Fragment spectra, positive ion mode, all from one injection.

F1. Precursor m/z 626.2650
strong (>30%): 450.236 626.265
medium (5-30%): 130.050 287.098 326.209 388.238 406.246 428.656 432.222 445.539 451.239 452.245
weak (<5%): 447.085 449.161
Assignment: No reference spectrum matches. Formula: undetermined. Mass differences fit C6H8O6 to 450.236. RT = 7.1 min Collision energy 20.

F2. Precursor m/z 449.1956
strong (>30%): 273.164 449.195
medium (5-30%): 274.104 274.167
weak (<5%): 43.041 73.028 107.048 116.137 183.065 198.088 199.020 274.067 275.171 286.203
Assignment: Ion formula probably C18H34NaO11+. Much of the strong signal is not assigned to this ion. RT = 7.3 min Collision energy 20.

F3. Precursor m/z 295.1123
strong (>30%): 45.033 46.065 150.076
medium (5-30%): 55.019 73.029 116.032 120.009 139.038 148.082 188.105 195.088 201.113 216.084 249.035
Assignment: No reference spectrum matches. Formula: undetermined. Low-mass fragments fit 139.038 C7H7O3+, 46.065 C2H8N+, 45.033 C2H5O+. RT = 6.5 min Collision energy 20.

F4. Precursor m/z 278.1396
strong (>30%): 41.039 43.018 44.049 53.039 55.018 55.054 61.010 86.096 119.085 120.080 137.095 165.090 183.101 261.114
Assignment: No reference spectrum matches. Ranked ion formulas (unconfirmed): C12H24NO4S+ (score 0.86, explains 76%). Top candidate: [M+H]+ of C12H23NO4S. If C12H24NO4S+: fragments: 261.114 C12H21O4S+, 183.101 C10H15O3+, 165.090 C10H13O2+, 137.095 C9H13O+, 120.080 C8H10N+, 119.085 C9H11+, 86.096 C5H12N+, 61.010 C2H5S+, 55.054 C4H7+, 55.018 C3H3O+, 53.039 C4H5+, 44.049 C2H6N+, 43.018 C2H3O+, 41.039 C3H5+. Mass differences fit NH3 to 261.114. RT = 6.8 min Collision energy 20.

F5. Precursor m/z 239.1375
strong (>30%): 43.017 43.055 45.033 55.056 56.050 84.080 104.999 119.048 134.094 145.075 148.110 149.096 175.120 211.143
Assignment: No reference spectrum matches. Formula: undetermined. Mass differences fit CO to 211.143. Low-mass fragments fit 149.096 C10H13O+, 84.080 C5H10N+, 56.050 C3H6N+, 45.033 C2H5O+, 43.017 C2H3O+. RT = 6.7 min Collision energy 20.

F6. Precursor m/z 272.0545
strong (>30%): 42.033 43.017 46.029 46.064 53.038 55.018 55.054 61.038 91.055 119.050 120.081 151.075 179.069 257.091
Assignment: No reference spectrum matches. Formula: undetermined. Low-mass fragments fit 55.054 C4H7+, 55.018 C3H3O+, 53.038 C4H5+, 43.017 C2H3O+. RT = 6.3 min Collision energy 20.

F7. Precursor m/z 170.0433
strong (>30%): 43.018 [C2H3O+ (loss of C5H5NO3)] 51.023 [C4H3+ (loss of C3H5NO4)] 53.000 55.018 [C3H3O+ (loss of C4H5NO3)] 55.054 [C4H7+ (loss of C3HNO4)] 56.050 68.048 69.050 142.113
medium (5-30%): 100.014 140.143
Assignment: Ion formula probably C7H8NO4+. (p = 0.51). RT = 7.4 min Collision energy 20.

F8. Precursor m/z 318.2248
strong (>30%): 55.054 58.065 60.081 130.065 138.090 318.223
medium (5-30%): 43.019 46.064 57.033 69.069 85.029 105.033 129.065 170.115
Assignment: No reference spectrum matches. Formula: undetermined. Low-mass fragments fit 69.069 C5H9+, 57.033 C3H5O+, 55.054 C4H7+. RT = 7.0 min Collision energy 20.

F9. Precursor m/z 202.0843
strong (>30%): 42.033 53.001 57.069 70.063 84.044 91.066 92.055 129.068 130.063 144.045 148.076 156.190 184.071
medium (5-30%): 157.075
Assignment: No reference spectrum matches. Formula: undetermined. Low-mass fragments fit 157.075 C10H9N2+, 84.044 C4H6NO+, 57.069 C4H9+, 42.033 C2H4N+. RT = 6.9 min Collision energy 20.

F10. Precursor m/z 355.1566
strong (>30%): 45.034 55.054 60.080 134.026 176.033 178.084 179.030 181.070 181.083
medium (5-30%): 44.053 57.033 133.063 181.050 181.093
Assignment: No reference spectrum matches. Formula: undetermined. Low-mass fragments fit 133.063 C9H9O+, 60.080 C3H10N+, 57.033 C3H5O+, 55.054 C4H7+, 45.034 C2H5O+. RT = 6.7 min Collision energy 20.

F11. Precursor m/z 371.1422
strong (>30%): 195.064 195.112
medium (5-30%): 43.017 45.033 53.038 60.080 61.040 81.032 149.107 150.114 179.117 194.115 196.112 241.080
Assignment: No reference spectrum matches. Formula: undetermined. Mass differences fit C6H8O6 to 195.112. Low-mass fragments fit 53.038 C4H5+, 45.033 C2H5O+, 43.017 C2H3O+. RT = 7.1 min Collision energy 20.

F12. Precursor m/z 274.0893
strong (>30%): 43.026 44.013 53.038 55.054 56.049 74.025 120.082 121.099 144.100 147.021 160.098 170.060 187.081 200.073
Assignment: Ion formula probably C11H16NO7+. Another ion of the same compound would help confirm this. RT = 6.2 min Collision energy 20.

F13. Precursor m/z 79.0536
strong (>30%): 50.015 [C4H2+•] 53.039 [C4H5+ (loss of C2H2)]
medium (5-30%): 41.040 43.989 52.025 52.032 55.017 77.038
weak (<5%): 40.114 49.279 55.288 62.738
Assignment: Ion formula probably C6H7+. Possibly formed in the source. (p = 0.77). RT = 7.3 min Collision energy 20.

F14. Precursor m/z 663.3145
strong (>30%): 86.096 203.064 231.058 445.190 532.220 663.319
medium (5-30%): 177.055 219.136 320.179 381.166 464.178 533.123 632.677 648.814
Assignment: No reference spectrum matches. Formula: undetermined. Low-mass fragments fit 86.096 C5H12N+. RT = 7.2 min Collision energy 20.

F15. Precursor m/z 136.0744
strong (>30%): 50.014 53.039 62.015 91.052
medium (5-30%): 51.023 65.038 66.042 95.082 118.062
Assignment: Ion formula C8H10NO+; adduct and structure open. RT = 6.9 min Collision energy 20.

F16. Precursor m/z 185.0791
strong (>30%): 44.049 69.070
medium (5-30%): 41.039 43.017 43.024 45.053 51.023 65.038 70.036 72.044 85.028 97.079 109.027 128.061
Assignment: Ion formula probably C9H13O4+. Much of the strong signal is not assigned to this ion. RT = 6.7 min Collision energy 20.

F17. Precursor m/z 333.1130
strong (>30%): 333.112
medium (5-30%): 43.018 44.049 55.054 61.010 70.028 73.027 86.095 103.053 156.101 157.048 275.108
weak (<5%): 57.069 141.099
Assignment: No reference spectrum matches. Formula: undetermined. Low-mass fragments fit 103.053 C8H7+, 70.028 C3H4NO+, 57.069 C4H9+, 55.054 C4H7+, 44.049 C2H6N+, 43.018 C2H3O+. RT = 6.4 min Collision energy 20.

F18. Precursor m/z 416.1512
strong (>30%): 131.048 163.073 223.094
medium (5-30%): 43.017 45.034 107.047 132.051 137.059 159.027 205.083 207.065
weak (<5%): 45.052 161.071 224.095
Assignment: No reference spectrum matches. Formula: undetermined. Low-mass fragments fit 137.059 C8H9O2+, 131.048 C9H7O+, 43.017 C2H3O+. RT = 7.1 min Collision energy 20.

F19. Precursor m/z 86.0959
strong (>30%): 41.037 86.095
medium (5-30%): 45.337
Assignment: Ion formula C5H12N+; adduct and structure open. A better scan would help confirm this. RT = 6.3 min Collision energy 20.

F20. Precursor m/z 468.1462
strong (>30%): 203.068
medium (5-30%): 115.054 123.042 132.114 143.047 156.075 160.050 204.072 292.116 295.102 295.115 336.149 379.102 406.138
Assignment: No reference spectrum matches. Formula: undetermined. Mass differences fit C6H8O6 to 292.116. Low-mass fragments fit 156.075 C6H10N3O2+, 115.054 C9H7+. RT = 7.3 min Collision energy 20.

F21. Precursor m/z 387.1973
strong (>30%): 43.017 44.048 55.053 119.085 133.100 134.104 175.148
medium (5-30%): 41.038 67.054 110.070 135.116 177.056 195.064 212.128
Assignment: Ion formula probably C19H31O8+. RT = 6.8 min Collision energy 20.

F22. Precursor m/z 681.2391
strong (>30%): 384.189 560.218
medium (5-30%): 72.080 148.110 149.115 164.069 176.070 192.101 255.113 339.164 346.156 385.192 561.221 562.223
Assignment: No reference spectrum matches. Formula: undetermined. Low-mass fragments fit 72.080 C4H10N+. RT = 6.2 min Collision energy 20.

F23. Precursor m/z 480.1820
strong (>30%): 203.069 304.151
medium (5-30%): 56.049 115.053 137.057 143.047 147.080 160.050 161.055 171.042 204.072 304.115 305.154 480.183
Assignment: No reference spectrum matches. Formula: undetermined. Mass differences fit C6H8O6 to 304.151. Low-mass fragments fit 115.053 C9H7+, 56.049 C3H6N+. RT = 7.3 min Collision energy 20.

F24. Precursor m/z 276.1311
strong (>30%): 44.049 [C2H6N+] 188.069 [C11H10NO2+ (loss of C3H8N2O)]
medium (5-30%): 53.039 [C4H5+] 71.048 [C4H7O+] 72.949 94.072 116.034 [C4H6NO3+ (loss of C10H12N2)] 118.066 132.081 [C9H10N+ (loss of C5H8N2O3)] 135.066 [C8H9NO+•] 136.074 [C8H10NO+ (loss of C6H8N2O2)] 153.066 [C7H9N2O2+ (loss of C7H9NO)] 199.121 [C13H15N2+ (loss of CH3NO3)] 205.096 [C11H13N2O2+ (loss of C3H5NO)]
Assignment: Ion formula probably C14H18N3O3+. (p = 0.57). RT = 6.3 min Collision energy 20.
Candidates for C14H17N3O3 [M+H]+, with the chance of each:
- Alanyl-tryptophan, CC(N)C(=O)NC(Cc1c[nH]c2ccccc12)C(=O)O 20%
- tryptophylalanine, CC(NC(=O)C(N)Cc1c[nH]c2ccccc12)C(=O)O 7%
- something else 73%

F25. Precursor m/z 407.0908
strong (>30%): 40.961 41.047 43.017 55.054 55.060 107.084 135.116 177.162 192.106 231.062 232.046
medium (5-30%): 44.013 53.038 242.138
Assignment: Ion formula probably C17H20NaO10+. Another ion of the same compound would help confirm this. RT = 6.7 min Collision energy 20.

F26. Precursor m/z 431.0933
strong (>30%): 255.064 [C15H11O4+ (loss of C6H8O6)]
medium (5-30%): 134.036 137.020 199.073 238.075 256.067
weak (<5%): 44.049 45.033 61.043 85.026 205.080 237.068 237.147 431.094 [C21H19O10+ (precursor)]
Assignment: Ion formula probably C21H19O10+. (p = 0.81). RT = 7.3 min Collision energy 20.

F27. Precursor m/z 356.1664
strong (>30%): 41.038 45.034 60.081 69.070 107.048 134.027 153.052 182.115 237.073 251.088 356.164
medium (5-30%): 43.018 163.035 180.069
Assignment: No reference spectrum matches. Formula: undetermined. Low-mass fragments fit 107.048 C7H7O+, 69.070 C5H9+, 43.018 C2H3O+. RT = 6.6 min Collision energy 20.

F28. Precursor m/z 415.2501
strong (>30%): 45.033 [C2H5O+]
medium (5-30%): 103.036 133.086
weak (<5%): 43.018 46.036 59.049 89.058 121.993 130.049 235.117 239.137 259.073 266.117 267.139
Assignment: Tentatively Nonaethylene glycol, OCCOCCOCCOCCOCCOCCOCCOCCOCCO (C18H38O10, [M+H]+). Another ion of the same compound would help confirm this. (p = 0.61). RT = 6.9 min Collision energy 20.

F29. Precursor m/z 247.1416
strong (>30%): 60.080 [C3H10N+ protonated trimethylamine] 118.064 [C8H8N+ (loss of C6H11NO2)] 146.059 [C9H8NO+ (loss of C5H11NO)] 188.069 [C11H10NO2+ (loss of C3H9N)]
medium (5-30%): 44.050 [C2H6N+] 91.054 [C7H7+ (loss of C7H12N2O2)] 115.053 [C9H7+ (loss of C5H12N2O2)] 117.057 142.064 [C10H8N+ (loss of C4H11NO2)] 143.071 [C10H9N+•] 144.079 [C10H10N+ (loss of C4H9NO2)] 189.072
weak (<5%): 61.083 127.054
Assignment: [M]+ of C14H19N2O2, probably Hypaphorine, C[N+](C)(C)C(Cc1c[nH]c2ccccc12)C(=O)O. Class: Carboxylic acids and derivatives. (p = 0.90). RT = 6.5 min Collision energy 20.
Candidates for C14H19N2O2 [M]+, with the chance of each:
- Hypaphorine, C[N+](C)(C)C(Cc1c[nH]c2ccccc12)C(=O)O 90%
- something else 10%

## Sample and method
Organism or sample type: Homo sapiens
Acquired on: Bruker TIMS tof MS
Sample: material: urine; extract: FASP residue (concentrate); chromatography: Reversed phase; Bruker Intensity Solo 1.8 C18-2 (2.1 × 100 mm 1.8 μm 90 Å)
Data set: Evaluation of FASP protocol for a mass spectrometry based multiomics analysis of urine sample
